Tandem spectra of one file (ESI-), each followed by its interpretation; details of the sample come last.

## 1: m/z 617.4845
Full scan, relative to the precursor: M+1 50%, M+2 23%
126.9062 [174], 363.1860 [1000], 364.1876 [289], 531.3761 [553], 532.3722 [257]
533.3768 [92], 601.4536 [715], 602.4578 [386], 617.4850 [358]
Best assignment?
Formula candidates: C44H61N2-, score 0.10. RT 617 s.

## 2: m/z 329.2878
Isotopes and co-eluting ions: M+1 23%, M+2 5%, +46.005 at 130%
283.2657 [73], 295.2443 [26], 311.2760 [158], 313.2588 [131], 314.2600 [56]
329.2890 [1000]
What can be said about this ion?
Best ion formula, uncertain: C20H41OS-. This scan alone may not settle the call. RT 613 s.

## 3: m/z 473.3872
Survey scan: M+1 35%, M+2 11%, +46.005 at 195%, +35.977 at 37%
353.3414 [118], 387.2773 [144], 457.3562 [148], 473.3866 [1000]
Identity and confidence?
Best ion formula, uncertain: C27H53O6-. This scan alone may not settle the call. RT 616 s.

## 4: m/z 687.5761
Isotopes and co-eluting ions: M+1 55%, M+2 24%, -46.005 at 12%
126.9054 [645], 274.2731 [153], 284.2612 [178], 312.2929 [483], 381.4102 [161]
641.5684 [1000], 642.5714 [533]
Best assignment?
Best ion formula, uncertain: C40H79O8-. This scan alone may not settle the call. Some main peaks are unassigned, so the spectrum may be mixed. RT 613 s.

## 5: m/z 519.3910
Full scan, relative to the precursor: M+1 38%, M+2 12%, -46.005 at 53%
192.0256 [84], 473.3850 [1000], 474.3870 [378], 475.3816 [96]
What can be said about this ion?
Composition C28H55O8-; not identified further. This scan alone may not settle the call. Confidence 0.96. RT 614 s.
Peak formulas, by exact mass: 473.3850 = C27H53O6-

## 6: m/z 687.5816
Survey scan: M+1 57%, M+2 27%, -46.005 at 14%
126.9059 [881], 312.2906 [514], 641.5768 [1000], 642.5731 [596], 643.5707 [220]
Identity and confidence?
Best ion formula, uncertain: C40H79O8-. This scan alone may not settle the call. Some main peaks are unassigned, so the spectrum may be mixed. RT 615 s.

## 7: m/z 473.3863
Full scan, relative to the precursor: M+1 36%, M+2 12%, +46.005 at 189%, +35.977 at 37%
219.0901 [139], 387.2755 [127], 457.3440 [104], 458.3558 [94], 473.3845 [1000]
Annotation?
Best ion formula, uncertain: C27H53O6-. This scan alone may not settle the call. RT 615 s.

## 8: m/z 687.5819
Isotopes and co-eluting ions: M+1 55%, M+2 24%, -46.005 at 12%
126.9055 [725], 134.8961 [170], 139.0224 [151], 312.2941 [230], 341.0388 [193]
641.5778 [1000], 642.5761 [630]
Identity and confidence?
Best ion formula, uncertain: C40H79O8-. This scan alone may not settle the call. RT 617 s.

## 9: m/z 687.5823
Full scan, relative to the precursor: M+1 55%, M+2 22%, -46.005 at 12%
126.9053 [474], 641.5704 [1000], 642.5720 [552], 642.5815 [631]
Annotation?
Likely inorganic or metal-containing ion. This scan alone may not settle the call. Confidence 0.78. RT 618 s.

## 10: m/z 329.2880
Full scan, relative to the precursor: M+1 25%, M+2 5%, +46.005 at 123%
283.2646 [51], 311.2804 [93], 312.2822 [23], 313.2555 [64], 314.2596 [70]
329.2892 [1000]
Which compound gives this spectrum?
Best ion formula, uncertain: C20H41OS-. This scan alone may not settle the call. RT 615 s.

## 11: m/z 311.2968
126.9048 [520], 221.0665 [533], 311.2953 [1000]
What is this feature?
Composition C20H39O2-; not identified further. This scan alone may not settle the call. RT 620 s.

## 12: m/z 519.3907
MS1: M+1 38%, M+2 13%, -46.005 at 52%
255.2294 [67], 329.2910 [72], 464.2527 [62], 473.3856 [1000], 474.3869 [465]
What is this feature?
Composition C28H55O8-; not identified further. This scan alone may not settle the call. Confidence 0.96. RT 612 s.
Peak formulas, by exact mass: 473.3856 = C27H53O6-

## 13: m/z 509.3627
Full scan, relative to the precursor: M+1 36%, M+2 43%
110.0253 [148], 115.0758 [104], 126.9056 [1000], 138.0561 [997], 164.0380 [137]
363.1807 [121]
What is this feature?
Unassigned. RT 612 s.

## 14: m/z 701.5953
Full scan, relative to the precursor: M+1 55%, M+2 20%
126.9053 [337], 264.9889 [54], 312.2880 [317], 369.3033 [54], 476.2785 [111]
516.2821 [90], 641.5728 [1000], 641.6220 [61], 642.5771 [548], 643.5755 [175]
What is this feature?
Best ion formula, uncertain: C41H81O8-. This ion alone may not settle the call. RT 614 s.

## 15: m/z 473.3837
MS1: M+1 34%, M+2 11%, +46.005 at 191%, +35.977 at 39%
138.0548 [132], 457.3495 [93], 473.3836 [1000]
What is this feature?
Best ion formula, uncertain: C27H53O6-. This ion alone may not settle the call. RT 613 s.

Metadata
Species: Asparagopsis taxiformis
MS platform: Bruker timsTOF
Time: Summer
Sampling year: 2022
Material: gametophyte thalli
Run details: sample source: sample; fractiontype: F'; temp: 30
Dataset: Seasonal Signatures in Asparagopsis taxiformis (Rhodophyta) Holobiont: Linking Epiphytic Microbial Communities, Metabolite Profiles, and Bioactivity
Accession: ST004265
